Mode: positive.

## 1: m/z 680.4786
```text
m/z 495.2667, intensità 999 C30H40O4P+
m/z 607.3920, intensità 858 C38H56O4P+
m/z 327.0786, intensità 836 C18H16O4P+
m/z 551.3279, intensità 784 C34H48O4P+
m/z 439.2023, intensità 579 C26H32O4P+
m/z 663.4593, intensità 540
m/z 383.1414, intensità 420 C22H24O4P+
m/z 262.2529, intensità 163 C18H32N+
m/z 81.0703, intensità 51 C6H9+
m/z 527.3840, intensità 44
```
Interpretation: [M+NH4]+ of C42H63O4P; best candidate, uncertain: Tris(2,4-di-tert-butylphenyl)phosphate, CC(C)(C)c1ccc(OP(=O)(Oc2ccc(C(C)(C)C)cc2C(C)(C)C)Oc2ccc(C(C)(C)C)cc2C(C)(C)C)c(C(C)(C)C)c1. RT = 14.5 min.
Structure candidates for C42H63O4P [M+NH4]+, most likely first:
  Tris(2,4-di-tert-butylphenyl)phosphate, CC(C)(C)c1ccc(OP(=O)(Oc2ccc(C(C)(C)C)cc2C(C)(C)C)Oc2ccc(C(C)(C)C)cc2C(C)(C)C)c(C(C)(C)C)c1, p=66%
  not listed, p=34%

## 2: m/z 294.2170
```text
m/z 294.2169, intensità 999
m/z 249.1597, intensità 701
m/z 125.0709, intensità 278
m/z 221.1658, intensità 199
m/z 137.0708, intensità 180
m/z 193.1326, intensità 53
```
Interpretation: Mass differences fit C2H7N to 249.1597. Formula candidates: C16H28N3O2+ (91% of fragment height). If C16H28N3O2+: peaks explained: 249.1597 C14H21N2O2+, 221.1658 C13H21N2O+, 137.0708 C7H9N2O+, 125.0709 C6H9N2O+. RT = 15.2 min

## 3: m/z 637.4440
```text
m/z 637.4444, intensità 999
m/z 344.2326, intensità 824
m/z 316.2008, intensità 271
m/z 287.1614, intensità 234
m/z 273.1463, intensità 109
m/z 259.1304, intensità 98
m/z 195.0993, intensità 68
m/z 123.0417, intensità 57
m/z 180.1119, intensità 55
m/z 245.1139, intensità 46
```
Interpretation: Formula candidates: C38H62NaO6+ (100% of fragment height). RT = 14.9 min

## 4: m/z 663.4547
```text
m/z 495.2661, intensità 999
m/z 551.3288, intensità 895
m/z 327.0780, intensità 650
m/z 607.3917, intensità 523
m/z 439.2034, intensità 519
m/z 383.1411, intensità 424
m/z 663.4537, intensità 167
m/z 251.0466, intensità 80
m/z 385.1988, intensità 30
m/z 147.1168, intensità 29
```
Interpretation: Mass differences fit C4H8 to 607.3917. Formula candidates: C42H64O4P+ (97% of fragment height). The first would be C42H63O4P as [M+H]+. If C42H64O4P+: assigned ions: 607.3917 C38H56O4P+, 551.3288 C34H48O4P+, 495.2661 C30H40O4P+, 439.2034 C26H32O4P+, 383.1411 C22H24O4P+, 327.0780 C18H16O4P+, 251.0466 C12H12O4P+. RT = 14.4 min

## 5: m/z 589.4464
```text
m/z 83.0858, intensità 999 C6H11+
m/z 399.3268, intensità 741 C27H43O2+
m/z 417.3372, intensità 449 C27H45O3+
m/z 95.0856, intensità 401 C7H11+
m/z 571.4315, intensità 377
m/z 81.0701, intensità 339 C6H9+
m/z 111.0805, intensità 338 C7H11O+
m/z 175.0964, intensità 318 C8H15O4+
m/z 105.0699, intensità 315 C8H9+
m/z 93.0701, intensità 296 C7H9+
```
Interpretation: Tentative composition C36H61O6+. RT = 14.6 min

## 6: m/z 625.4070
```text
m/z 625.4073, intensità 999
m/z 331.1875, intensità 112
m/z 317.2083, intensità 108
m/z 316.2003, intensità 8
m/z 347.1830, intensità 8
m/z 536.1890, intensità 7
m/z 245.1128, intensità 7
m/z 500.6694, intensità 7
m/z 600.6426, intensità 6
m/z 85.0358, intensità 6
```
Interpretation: Formula candidates: C33H57N2O9+ (70% of fragment height). RT = 14.7 min

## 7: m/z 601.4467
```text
m/z 83.0857, intensità 999 C6H11+
m/z 365.3206, intensità 896 C27H41+
m/z 299.2357, intensità 479
m/z 93.0699, intensità 468 C7H9+
m/z 393.3152, intensità 463 C28H41O+
m/z 111.0805, intensità 393 C7H11O+
m/z 95.0856, intensità 387 C7H11+
m/z 175.0966, intensità 315 C8H15O4+
m/z 131.0857, intensità 306 C10H11+
m/z 583.4337, intensità 304 C37H59O5+
```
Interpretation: Tentative composition C37H61O6+. RT = 14.4 min

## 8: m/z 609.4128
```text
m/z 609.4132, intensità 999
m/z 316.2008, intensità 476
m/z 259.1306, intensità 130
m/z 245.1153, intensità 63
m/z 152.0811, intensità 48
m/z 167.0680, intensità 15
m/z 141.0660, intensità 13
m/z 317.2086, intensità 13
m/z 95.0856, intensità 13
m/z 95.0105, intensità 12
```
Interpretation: Formula candidates: C36H58NaO6+ (96% of fragment height). RT = 14.3 min

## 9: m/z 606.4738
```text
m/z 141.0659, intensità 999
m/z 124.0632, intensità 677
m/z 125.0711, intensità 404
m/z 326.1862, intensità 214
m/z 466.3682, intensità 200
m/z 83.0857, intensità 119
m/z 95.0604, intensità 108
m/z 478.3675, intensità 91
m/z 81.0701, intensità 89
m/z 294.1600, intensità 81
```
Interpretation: Tentative composition C36H64NO6+. Another ion of the same compound would help confirm this. Much of the strong signal is not assigned to this ion. RT = 14.3 min

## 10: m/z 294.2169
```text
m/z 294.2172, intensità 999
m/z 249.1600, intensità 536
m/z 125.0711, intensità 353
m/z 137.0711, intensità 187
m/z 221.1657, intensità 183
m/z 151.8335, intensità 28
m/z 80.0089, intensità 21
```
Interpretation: Mass differences fit C2H7N to 249.1600. By mass alone: 137.0711 C7H9N2O+, 125.0711 C6H9N2O+. Formula candidates: C16H28N3O2+ (87% of fragment height). RT = 14.8 min

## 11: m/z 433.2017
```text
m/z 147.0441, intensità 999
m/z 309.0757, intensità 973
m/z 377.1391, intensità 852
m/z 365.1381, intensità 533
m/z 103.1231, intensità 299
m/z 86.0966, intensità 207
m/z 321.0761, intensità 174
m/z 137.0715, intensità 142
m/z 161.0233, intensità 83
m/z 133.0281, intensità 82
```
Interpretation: Mass differences fit C4H8 to 377.1391, C5H8 to 365.1381. By mass alone: 137.0715 C7H9N2O+, 103.1231 C5H15N2+, 86.0966 C5H12N+. Formula candidates: C20H29N6O3S+ (90% of fragment height). RT = 14.4 min

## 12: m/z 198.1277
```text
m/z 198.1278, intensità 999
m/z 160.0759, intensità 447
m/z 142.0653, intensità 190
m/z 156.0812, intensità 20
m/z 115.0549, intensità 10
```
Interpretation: Ion formula C14H16N+; adduct and structure open. RT = 14.4 min

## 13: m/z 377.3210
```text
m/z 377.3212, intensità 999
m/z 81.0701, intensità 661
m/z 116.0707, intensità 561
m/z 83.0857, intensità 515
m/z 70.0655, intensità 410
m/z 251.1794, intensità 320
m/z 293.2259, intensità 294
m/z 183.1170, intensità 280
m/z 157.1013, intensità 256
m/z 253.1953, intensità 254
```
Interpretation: By mass alone: 157.1013 C12H13+, 116.0707 C5H10NO2+, 83.0857 C6H11+, 81.0701 C6H9+, 70.0655 C4H8N+. RT = 14.3 min

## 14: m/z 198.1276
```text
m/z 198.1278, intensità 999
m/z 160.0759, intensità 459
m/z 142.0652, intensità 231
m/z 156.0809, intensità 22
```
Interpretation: Ion formula C14H16N+; adduct and structure open. RT = 14.3 min

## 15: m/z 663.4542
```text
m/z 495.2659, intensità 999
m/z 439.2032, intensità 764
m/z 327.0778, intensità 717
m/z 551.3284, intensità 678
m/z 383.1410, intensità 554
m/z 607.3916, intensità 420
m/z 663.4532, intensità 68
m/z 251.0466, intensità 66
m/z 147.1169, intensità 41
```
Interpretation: Mass differences fit C4H8 to 607.3916. Formula candidates: C42H64O4P+ (98% of fragment height). The first would be C42H63O4P as [M+H]+. If C42H64O4P+: fragments: 607.3916 C38H56O4P+, 551.3284 C34H48O4P+, 495.2659 C30H40O4P+, 439.2032 C26H32O4P+, 383.1410 C22H24O4P+, 327.0778 C18H16O4P+, 251.0466 C12H12O4P+, 147.1169 C11H15+. RT = 14.5 min

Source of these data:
Species: Ampelomyces
MS platform: Q Exactive
Study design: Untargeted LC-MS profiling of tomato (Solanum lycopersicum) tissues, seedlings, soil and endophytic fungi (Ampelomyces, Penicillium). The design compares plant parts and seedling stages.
Extract: methanol-water (1:1)
Method: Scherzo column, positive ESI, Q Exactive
Material: fungal Mycelia
Time: 24 h
Dataset: Tomato Endophyte Positive Mode
Keywords: Tomato, Endophyte
